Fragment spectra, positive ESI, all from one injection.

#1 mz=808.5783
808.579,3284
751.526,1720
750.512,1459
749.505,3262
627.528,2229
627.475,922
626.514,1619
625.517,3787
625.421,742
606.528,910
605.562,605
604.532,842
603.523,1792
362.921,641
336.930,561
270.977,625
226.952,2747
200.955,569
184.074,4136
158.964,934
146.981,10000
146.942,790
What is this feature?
Tentative composition C46H83NO8P+. Class: Glycerophospholipids. Estimated probability 0.59. Eluted at 11.7 min.
Fragment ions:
- 604.532 C38H70NO4+
- 625.421 C35H62O7P+
- 749.505 C43H74O8P+
- 750.512 C42H73NO8P+
- 751.526 C43H76O8P+
- 808.579 C46H83NO8P+ precursor

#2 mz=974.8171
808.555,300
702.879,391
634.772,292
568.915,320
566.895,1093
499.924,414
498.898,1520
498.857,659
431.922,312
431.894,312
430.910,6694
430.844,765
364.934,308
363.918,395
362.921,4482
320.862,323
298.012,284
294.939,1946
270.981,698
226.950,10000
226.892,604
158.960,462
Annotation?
Tentative composition C63H108NO6+. This scan alone may not settle the call. Much of the strong signal is not assigned to this ion. Eluted at 11.7 min.

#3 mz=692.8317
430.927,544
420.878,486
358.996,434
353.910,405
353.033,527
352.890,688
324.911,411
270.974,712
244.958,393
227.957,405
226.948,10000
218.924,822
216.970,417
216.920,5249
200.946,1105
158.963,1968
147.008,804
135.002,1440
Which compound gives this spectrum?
Likely inorganic or metal-containing ion. Estimated probability 0.80. Eluted at 10.8 min.

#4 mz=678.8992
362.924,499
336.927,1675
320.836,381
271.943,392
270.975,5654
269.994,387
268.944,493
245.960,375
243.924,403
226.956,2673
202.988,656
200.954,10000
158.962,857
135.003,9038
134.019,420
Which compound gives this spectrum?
Likely inorganic or metal-containing ion. Estimated probability 0.80. Eluted at 11.0 min.

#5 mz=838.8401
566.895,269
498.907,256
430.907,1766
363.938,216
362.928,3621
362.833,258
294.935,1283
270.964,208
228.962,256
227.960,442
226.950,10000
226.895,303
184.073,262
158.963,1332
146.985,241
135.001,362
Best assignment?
Likely salt cluster ion: C12H8O20F6Na11+. Estimated probability 0.89. Eluted at 11.7 min.

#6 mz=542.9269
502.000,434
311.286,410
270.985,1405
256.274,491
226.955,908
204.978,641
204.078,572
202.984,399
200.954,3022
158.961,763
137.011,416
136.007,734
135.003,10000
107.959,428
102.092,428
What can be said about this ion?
Likely inorganic or metal-containing ion. This scan alone may not settle the call. Estimated probability 0.71. Eluted at 11.6 min.

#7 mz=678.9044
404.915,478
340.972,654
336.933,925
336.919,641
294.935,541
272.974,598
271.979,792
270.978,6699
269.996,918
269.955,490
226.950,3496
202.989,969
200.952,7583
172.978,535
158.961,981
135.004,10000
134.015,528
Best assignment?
Likely inorganic or metal-containing ion. Estimated probability 0.80. Eluted at 11.7 min.

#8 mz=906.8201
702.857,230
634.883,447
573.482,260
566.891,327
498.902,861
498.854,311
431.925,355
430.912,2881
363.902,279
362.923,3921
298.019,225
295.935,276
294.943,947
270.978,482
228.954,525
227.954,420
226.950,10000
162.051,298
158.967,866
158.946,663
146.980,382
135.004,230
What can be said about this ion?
Likely salt cluster ion: C13H13O26Na14+. Estimated probability 0.90. Eluted at 11.0 min.

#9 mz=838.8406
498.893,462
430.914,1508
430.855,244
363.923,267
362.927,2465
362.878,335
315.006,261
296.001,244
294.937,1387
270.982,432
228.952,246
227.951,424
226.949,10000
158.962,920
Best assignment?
Likely salt cluster ion: C12H8O20F6Na11+. Estimated probability 0.89. Eluted at 10.7 min.

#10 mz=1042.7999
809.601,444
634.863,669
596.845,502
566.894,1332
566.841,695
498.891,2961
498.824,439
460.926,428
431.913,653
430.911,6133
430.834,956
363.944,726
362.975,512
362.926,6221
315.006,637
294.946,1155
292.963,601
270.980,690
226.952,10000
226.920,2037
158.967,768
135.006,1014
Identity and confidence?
Likely salt cluster ion: C15H13O28F3Na15+. Estimated probability 0.95. Eluted at 11.3 min.

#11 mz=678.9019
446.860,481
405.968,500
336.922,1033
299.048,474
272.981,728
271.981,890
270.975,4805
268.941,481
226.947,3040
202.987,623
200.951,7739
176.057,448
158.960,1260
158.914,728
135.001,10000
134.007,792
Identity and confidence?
Likely inorganic or metal-containing ion. Estimated probability 0.80. Eluted at 11.2 min.

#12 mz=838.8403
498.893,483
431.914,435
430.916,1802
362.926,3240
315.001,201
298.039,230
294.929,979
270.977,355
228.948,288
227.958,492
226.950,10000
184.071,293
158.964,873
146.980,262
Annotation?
Likely salt cluster ion: C12H8O20F6Na11+. Estimated probability 0.89. Eluted at 11.2 min.

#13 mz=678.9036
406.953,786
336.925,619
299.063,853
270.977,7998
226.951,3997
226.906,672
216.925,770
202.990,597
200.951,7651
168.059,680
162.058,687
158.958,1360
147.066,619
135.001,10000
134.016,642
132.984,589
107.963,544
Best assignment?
Likely inorganic or metal-containing ion. Estimated probability 0.80. Eluted at 11.3 min.

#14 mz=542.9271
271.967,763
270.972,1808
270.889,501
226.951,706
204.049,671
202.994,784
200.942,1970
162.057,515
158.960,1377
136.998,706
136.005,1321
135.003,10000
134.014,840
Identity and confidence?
Likely inorganic or metal-containing ion. This scan alone may not settle the call. Estimated probability 0.68. Eluted at 11.5 min.

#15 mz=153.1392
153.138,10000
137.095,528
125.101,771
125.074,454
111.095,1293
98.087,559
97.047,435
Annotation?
Tentative composition C9H17N2+. Eluted at 11.1 min.

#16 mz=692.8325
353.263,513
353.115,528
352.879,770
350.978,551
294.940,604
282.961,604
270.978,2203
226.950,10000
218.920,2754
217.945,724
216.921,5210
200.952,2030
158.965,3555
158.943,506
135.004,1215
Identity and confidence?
Likely inorganic or metal-containing ion. Estimated probability 0.80. Eluted at 10.7 min.

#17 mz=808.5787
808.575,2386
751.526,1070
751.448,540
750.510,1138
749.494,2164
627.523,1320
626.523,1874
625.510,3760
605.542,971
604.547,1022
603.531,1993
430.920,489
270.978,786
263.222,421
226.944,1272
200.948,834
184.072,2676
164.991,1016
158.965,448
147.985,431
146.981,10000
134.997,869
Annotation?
Tentative composition C46H83NO8P+. Eluted at 11.2 min.

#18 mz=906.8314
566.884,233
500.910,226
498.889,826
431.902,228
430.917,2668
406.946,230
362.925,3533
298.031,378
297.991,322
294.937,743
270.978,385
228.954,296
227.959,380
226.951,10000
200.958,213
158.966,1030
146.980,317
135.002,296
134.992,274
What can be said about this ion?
Likely salt cluster ion: C13H13O26Na14+. This scan alone may not settle the call. Estimated probability 0.86. Eluted at 11.5 min.

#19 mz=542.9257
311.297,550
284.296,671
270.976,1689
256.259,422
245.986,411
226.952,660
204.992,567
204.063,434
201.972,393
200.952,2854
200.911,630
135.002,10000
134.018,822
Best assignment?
Likely inorganic or metal-containing ion. This scan alone may not settle the call. Estimated probability 0.73. Eluted at 11.6 min.

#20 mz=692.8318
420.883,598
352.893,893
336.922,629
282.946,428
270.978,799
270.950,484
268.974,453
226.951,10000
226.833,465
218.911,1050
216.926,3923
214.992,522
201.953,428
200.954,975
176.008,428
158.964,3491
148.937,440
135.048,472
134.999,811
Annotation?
Likely inorganic or metal-containing ion. Estimated probability 0.80. Eluted at 10.8 min.

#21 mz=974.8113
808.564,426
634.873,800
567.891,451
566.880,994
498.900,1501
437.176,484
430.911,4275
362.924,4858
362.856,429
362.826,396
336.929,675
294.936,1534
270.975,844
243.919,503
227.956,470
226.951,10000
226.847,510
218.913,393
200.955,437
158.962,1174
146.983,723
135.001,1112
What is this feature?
Likely salt cluster ion: C14H14O28Na15+. Estimated probability 0.65. Eluted at 11.1 min.

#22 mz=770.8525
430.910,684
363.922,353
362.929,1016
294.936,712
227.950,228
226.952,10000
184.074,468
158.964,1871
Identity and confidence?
Likely salt cluster ion: C11H7O18F6Na10+. Estimated probability 0.90. Eluted at 11.5 min.

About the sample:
Source given for the study: animalia
Mass spectrometer: maXis
Preparation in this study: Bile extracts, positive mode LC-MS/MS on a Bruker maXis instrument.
Method: positive mode LC-MS/MS, maXis
Material: bile
Title: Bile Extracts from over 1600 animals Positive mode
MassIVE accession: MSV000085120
